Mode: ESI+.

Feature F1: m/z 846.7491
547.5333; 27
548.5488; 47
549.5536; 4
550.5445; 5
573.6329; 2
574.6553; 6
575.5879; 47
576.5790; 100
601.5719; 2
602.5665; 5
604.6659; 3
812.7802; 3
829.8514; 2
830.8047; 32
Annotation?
Tentative composition C53H100NO6+. RT = 4128 s.
Annotated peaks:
- 602.5665 = C36H76NO5+

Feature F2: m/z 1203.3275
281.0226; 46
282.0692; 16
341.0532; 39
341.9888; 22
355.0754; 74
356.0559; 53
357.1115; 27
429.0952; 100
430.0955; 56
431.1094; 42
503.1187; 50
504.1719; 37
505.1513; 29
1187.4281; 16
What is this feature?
Reads as siloxane background ion. This scan alone may not settle the call. RT = 4128 s

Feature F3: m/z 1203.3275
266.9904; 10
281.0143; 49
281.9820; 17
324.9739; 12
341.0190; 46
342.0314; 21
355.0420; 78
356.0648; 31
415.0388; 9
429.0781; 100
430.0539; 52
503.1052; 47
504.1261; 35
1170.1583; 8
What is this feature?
Reads as siloxane background ion. This scan alone may not settle the call. RT = 4129 s

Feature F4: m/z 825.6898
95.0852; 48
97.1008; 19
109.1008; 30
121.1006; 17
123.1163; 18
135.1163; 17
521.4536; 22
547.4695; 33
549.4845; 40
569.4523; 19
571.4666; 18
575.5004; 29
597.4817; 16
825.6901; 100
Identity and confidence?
Ion C51H94NaO6+, likely [M+Na]+ of C51H94O6; structure open. Class: Glycerolipids. RT = 4131 s.
Annotated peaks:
- 95.0852 = C7H11+
- 97.1008 = C7H13+
- 109.1008 = C8H13+
- 121.1006 = C9H13+
- 123.1163 = C9H15+
- 135.1163 = C10H15+
- 569.4523 = C35H62NaO4+
- 571.4666 = C35H64NaO4+
- 597.4817 = C37H66NaO4+
- 825.6901 = C51H94NaO6+ precursor

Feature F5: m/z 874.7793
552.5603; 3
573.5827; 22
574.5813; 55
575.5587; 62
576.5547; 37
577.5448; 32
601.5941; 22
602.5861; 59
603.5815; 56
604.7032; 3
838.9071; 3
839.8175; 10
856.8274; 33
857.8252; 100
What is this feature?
Tentative composition C55H104NO6+. This scan alone may not settle the call. RT = 4133 s

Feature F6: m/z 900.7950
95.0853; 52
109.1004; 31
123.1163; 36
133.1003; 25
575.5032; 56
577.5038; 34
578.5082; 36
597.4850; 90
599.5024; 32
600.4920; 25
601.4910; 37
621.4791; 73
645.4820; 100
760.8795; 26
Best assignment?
Tentative composition C57H106NO6+. Some main peaks are unassigned, so the spectrum may be mixed. RT = 4138 s

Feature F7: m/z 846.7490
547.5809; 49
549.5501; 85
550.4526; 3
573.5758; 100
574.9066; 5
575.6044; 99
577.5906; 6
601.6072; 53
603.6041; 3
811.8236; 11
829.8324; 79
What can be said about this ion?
Composition C53H100NO6+; not identified further. This scan alone may not settle the call. RT = 4145 s

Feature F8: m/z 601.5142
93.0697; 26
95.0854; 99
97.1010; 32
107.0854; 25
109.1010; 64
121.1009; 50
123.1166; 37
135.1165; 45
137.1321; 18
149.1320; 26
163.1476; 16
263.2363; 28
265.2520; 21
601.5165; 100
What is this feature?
Ion C39H69O4+, likely [M+H-H2O]+ of C39H70O5; structure open. RT = 4149 s.
Annotated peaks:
- 93.0697 = C7H9+
- 95.0854 = C7H11+
- 97.1010 = C7H13+
- 107.0854 = C8H11+
- 109.1010 = C8H13+
- 121.1009 = C9H13+
- 123.1166 = C9H15+
- 135.1165 = C10H15+
- 137.1321 = C10H17+
- 149.1320 = C11H17+
- 163.1476 = C12H19+
- 263.2363 = C18H31O+
- 265.2520 = C18H33O+
- 601.5165 = C39H69O4+ precursor

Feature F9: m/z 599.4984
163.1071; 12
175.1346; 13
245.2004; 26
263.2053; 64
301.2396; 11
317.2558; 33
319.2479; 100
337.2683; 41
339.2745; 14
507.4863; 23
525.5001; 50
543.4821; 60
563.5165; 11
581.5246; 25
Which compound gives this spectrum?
Tentative composition C39H67O4+. This scan alone may not settle the call. Some main peaks are unassigned, so the spectrum may be mixed. RT = 4152 s

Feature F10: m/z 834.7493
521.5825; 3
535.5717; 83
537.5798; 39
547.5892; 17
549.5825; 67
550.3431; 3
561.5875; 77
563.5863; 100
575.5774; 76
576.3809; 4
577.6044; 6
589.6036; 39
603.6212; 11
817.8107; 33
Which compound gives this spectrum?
Composition C52H100NO6+; not identified further. This scan alone may not settle the call. RT = 4154 s

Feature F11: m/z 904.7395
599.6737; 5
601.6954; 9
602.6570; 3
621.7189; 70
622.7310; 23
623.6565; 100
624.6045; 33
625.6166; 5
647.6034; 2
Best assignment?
Tentative composition C57H100NaO6+. What was isolated is the M+1 isotope of that ion. RT = 4155 s

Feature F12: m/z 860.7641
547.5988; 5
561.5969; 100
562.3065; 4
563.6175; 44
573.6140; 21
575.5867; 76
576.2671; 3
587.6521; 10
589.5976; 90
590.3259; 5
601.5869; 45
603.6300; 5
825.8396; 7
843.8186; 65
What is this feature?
Tentative composition C54H102NO6+. RT = 4158 s

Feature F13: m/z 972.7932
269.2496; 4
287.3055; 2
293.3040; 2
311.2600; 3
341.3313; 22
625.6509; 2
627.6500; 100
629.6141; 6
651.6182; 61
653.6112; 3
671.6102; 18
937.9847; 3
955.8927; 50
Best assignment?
Composition C63H106NO6+; not identified further. This scan alone may not settle the call. RT = 4161 s

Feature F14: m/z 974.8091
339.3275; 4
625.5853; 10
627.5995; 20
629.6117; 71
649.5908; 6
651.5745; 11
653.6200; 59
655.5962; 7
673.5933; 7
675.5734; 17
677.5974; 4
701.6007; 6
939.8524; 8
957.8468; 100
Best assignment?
Tentative composition C63H108NO6+. RT = 4173 s

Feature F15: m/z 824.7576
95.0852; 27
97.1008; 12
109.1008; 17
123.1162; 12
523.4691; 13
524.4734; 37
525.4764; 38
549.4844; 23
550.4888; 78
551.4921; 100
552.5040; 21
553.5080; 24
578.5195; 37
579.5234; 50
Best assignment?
Low-mass fragments fit 123.1162 C9H15+, 109.1008 C8H13+, 97.1008 C7H13+, 95.0852 C7H11+. Formula: undetermined. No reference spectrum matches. RT = 4175 s

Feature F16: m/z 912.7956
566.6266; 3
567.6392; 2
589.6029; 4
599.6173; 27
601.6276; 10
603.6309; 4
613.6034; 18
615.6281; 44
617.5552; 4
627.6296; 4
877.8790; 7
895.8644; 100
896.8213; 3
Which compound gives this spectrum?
Tentative composition C58H106NO6+. Some main peaks are unassigned, so the spectrum may be mixed. RT = 4179 s

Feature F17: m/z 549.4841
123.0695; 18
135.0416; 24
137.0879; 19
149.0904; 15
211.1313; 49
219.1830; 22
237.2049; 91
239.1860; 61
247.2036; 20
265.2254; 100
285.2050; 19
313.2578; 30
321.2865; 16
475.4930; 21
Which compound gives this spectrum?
Composition C35H65O4+; not identified further. This scan alone may not settle the call. Some main peaks are unassigned, so the spectrum may be mixed. RT = 4180 s

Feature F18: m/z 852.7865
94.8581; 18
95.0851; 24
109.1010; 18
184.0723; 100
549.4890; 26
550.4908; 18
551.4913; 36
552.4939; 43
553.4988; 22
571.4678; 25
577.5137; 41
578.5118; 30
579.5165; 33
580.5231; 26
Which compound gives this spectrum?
Low-mass fragments fit 109.1010 C8H13+, 95.0851 C7H11+. Formula: undetermined. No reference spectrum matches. RT = 4180 s

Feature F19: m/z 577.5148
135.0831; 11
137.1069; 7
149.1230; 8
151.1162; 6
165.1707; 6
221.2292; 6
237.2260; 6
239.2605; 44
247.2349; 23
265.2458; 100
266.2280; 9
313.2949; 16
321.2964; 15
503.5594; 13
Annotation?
Composition C37H69O4+; not identified further. This scan alone may not settle the call. Some main peaks are unassigned, so the spectrum may be mixed. RT = 4181 s

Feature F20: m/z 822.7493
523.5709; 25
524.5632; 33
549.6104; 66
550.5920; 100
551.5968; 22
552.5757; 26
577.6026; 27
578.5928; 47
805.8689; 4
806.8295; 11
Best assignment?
Tentative composition C51H100NO6+. RT = 4183 s

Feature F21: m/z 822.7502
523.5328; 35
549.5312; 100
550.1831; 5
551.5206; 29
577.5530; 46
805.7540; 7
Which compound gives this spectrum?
Tentative composition C51H100NO6+. This scan alone may not settle the call. RT = 4186 s

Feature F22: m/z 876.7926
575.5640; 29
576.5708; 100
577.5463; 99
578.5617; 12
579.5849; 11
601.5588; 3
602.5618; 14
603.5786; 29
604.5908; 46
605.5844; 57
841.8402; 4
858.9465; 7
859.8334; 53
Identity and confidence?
Composition C55H106NO6+; not identified further. This scan alone may not settle the call. RT = 4186 s

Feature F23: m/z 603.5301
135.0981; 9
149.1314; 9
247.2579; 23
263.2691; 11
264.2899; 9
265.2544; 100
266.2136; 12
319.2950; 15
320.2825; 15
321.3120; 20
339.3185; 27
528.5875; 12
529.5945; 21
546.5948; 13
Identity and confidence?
Composition C39H71O4+; not identified further. This scan alone may not settle the call. RT = 4192 s

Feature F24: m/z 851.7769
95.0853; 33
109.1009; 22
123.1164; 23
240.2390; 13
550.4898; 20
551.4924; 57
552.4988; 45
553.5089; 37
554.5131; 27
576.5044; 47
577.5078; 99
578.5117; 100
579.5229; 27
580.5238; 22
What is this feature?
Tentative composition C52H103N2O6+. Another ion of the same compound would help confirm this. RT = 4194 s.
Annotated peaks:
- 95.0853 = C7H11+
- 109.1009 = C8H13+
- 123.1164 = C9H15+
- 552.4988 = C34H66NO4+
- 554.5131 = C34H68NO4+
- 578.5117 = C36H68NO4+

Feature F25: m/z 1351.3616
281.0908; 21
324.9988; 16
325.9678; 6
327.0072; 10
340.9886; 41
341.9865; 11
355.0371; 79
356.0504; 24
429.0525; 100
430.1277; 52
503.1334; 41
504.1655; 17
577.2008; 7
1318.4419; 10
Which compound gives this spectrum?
Reads as siloxane background ion. This scan alone may not settle the call. RT = 4194 s

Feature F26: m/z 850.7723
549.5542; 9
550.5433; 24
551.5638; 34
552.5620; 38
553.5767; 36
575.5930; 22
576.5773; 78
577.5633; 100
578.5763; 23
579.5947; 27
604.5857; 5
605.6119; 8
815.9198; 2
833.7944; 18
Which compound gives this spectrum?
Tentative composition C53H102NO6+. What was isolated is the M+2 isotope of that ion. RT = 4196 s

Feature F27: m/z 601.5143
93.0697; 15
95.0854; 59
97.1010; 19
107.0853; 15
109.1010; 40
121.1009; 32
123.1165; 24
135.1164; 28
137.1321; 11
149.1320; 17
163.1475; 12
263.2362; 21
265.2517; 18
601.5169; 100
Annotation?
Ion C39H69O4+, likely [M+H-H2O]+ of C39H70O5; structure open. RT = 4208 s.
Annotated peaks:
- 93.0697 = C7H9+
- 95.0854 = C7H11+
- 97.1010 = C7H13+
- 107.0853 = C8H11+
- 109.1010 = C8H13+
- 121.1009 = C9H13+
- 123.1165 = C9H15+
- 135.1164 = C10H15+
- 137.1321 = C10H17+
- 149.1320 = C11H17+
- 163.1475 = C12H19+
- 263.2362 = C18H31O+
- 265.2517 = C18H33O+
- 601.5169 = C39H69O4+ precursor

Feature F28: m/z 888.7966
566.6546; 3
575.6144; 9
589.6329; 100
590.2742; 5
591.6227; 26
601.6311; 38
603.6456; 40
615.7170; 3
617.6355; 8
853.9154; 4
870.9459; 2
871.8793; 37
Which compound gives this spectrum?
Composition C56H106NO6+; not identified further. This scan alone may not settle the call. RT = 4210 s

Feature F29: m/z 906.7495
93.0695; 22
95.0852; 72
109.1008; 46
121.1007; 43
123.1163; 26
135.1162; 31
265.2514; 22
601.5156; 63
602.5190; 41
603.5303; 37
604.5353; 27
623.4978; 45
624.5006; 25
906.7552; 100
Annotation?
Tentative composition C58H100NO6+. RT = 4210 s.
Annotated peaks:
- 93.0695 = C7H9+
- 95.0852 = C7H11+
- 109.1008 = C8H13+
- 121.1007 = C9H13+
- 123.1163 = C9H15+
- 135.1162 = C10H15+
- 265.2514 = C18H33O+
- 601.5156 = C39H69O4+
- 603.5303 = C39H71O4+
- 906.7552 = C58H100NO6+ precursor

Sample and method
Organism or sample type: Mus musculus
MS platform: LTQ Orbitrap Velos Pro
Sample: material: lung; method: lipidomics LC-MS/MS positive mode, LTQ Orbitrap Velos Pro; treatment: mock inoculation (PBS); time: 7 days
Study: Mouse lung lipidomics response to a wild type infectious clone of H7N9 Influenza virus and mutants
